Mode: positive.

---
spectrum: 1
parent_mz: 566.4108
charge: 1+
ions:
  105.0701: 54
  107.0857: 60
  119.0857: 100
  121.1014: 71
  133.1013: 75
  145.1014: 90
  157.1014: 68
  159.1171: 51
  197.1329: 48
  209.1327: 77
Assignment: Small ions: 159.1171 C12H15+, 157.1014 C12H13+, 145.1014 C11H13+, 133.1013 C10H13+, 121.1014 C9H13+, 119.0857 C9H11+, 107.0857 C8H11+, 105.0701 C8H9+. Tentative formulas, best first: C38H52N3O+ (score 0.13, explains 100%). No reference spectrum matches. RT = 5.9 min

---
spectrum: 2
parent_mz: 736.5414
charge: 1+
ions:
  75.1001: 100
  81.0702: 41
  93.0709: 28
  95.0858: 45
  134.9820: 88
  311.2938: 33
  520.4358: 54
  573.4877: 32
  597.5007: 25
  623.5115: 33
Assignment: Small ions: 95.0858 C7H11+, 81.0702 C6H9+. Formula: undetermined. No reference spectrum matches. RT = 5.9 min

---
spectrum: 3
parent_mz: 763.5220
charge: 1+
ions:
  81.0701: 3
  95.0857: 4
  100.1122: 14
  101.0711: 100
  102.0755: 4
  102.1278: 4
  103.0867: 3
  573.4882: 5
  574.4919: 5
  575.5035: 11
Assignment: Small ions: 101.0711 C4H9N2O+, 100.1122 C6H14N+. Formula: undetermined. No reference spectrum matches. RT = 5.9 min

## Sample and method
Organism or sample type: Zea mays
Instrument: Q-Exactive
Preparation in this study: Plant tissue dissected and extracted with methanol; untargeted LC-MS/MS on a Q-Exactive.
Extract: methanol
Treatment: untreated control
Material: corn plant tissue
Study: Corn-Bacillus Interaction V
Tags: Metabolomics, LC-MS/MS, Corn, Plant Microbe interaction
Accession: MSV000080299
